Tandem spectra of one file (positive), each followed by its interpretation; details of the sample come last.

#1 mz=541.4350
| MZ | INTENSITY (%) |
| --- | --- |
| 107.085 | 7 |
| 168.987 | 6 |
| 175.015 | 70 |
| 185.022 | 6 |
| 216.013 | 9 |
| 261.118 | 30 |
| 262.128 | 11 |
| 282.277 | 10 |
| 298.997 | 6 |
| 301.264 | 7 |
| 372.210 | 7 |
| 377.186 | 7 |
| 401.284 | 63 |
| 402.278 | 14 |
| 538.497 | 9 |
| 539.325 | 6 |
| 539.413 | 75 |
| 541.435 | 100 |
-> Tentative composition C30H63NaO4P+. Another ion of the same compound would help confirm this. Elutes at 609 s.

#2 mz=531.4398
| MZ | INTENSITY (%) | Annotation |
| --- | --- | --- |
| 111.113 | 6 |  |
| 117.960 | 7 |  |
| 119.087 | 9 |  |
| 129.072 | 6 |  |
| 131.087 | 24 | C10H11+ |
| 136.077 | 7 |  |
| 148.117 | 7 |  |
| 149.024 | 100 | C8H5O3+ |
| 150.025 | 17 |  |
| 167.994 | 10 |  |
| 181.163 | 12 |  |
| 203.205 | 9 |  |
| 205.139 | 8 |  |
| 220.192 | 8 |  |
| 231.195 | 6 | C13H27O3+ |
| 365.194 | 7 |  |
| 491.429 | 7 |  |
| 529.370 | 6 |  |
-> Tentative composition C34H59O4+. Elutes at 613 s.

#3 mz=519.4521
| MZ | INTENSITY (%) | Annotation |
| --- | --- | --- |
| 98.985 | 100 | H4O4P+ |
| 115.968 | 5 |  |
| 149.024 | 19 |  |
| 150.027 | 14 |  |
| 251.043 | 7 |  |
| 299.059 | 4 |  |
| 517.359 | 6 |  |
-> Tentative composition C30H64O4P+. Class: Organic phosphoric acids and derivatives. Elutes at 610 s.
Candidates for C30H63O4P [M+H]+, with the chance of each: tris-decyl phosphate, CCCCCCCCCCOP(=O)(OCCCCCCCCCC)OCCCCCCCCCC, p=0.20 | something else, p=0.80

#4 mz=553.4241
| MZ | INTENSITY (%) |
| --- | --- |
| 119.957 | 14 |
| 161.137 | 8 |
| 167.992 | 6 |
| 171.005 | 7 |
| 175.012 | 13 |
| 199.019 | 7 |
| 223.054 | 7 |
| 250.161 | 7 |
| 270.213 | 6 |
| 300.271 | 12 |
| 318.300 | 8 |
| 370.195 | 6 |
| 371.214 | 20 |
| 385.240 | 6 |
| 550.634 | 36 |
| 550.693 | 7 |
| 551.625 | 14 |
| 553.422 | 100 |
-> Tentative composition C34H58NaO4+. Another ion of the same compound would help confirm this. Some main peaks are unassigned, so the spectrum may be mixed. Elutes at 615 s.

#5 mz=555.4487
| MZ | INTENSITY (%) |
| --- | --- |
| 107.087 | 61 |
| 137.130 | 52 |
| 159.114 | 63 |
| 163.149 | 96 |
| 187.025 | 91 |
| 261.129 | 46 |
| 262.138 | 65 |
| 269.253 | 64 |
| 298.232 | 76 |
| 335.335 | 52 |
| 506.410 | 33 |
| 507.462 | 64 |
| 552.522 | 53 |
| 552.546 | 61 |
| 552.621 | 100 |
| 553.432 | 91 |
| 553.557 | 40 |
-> Tentative composition C31H65NaO4P+. This scan alone may not settle the call. Elutes at 634 s.

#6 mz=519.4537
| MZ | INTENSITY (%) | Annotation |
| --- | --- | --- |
| 95.083 | 7 |  |
| 98.984 | 100 | H4O4P+ |
| 99.015 | 10 |  |
| 144.092 | 5 |  |
| 149.023 | 7 |  |
| 149.133 | 6 | C11H17+ |
| 150.025 | 7 |  |
| 167.994 | 14 |  |
| 169.988 | 6 |  |
| 201.164 | 7 | C15H21+ |
| 224.036 | 5 |  |
| 231.038 | 5 |  |
| 249.016 | 7 |  |
| 284.295 | 6 |  |
| 352.300 | 6 |  |
| 354.319 | 8 |  |
| 451.166 | 6 |  |
| 516.347 | 7 |  |
-> Tentative composition C30H64O4P+. Class: Organic phosphoric acids and derivatives. Elutes at 614 s.
Candidates for C30H63O4P [M+H]+, with the chance of each: tris-decyl phosphate, CCCCCCCCCCOP(=O)(OCCCCCCCCCC)OCCCCCCCCCC, p=0.38 | something else, p=0.62

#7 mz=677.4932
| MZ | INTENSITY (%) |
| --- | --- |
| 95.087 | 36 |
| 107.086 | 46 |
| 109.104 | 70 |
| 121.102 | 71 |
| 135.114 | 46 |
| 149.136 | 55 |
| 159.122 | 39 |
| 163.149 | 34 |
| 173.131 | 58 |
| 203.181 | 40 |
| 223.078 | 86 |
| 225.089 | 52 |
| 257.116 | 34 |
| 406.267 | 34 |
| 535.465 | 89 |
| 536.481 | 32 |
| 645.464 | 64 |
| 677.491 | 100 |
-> Neutral losses: CH4O to 645.464. By mass alone: 121.102 C9H13+, 107.086 C8H11+. No formula scored well. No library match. Elutes at 609 s.

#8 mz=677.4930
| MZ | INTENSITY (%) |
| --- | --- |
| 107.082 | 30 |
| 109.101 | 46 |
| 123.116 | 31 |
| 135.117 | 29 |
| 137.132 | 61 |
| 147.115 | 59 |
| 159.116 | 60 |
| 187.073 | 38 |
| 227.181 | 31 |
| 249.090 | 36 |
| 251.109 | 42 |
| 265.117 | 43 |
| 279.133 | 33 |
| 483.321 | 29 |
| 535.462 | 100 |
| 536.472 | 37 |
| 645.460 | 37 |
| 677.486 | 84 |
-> Neutral losses: C2H8NO4P to 536.472. By mass alone: 137.132 C10H17+, 135.117 C10H15+, 109.101 C8H13+. No formula scored well. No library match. Elutes at 611 s.

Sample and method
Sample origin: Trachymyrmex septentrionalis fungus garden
Mass spectrometer: maXis
Study design: Fungus garden extracts from Trachymyrmex septentrionalis ant colonies were profiled by LC-MS/MS to test an ion identity networking workflow. The design is observational across colonies, with methanol blanks and a standard mix.
Material: fungus garden
Extract: dichloromethane-methanol 2:1
Method: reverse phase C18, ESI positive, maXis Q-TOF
Latitude and longitude as deposited: 33.01 N, 81.90 W
Data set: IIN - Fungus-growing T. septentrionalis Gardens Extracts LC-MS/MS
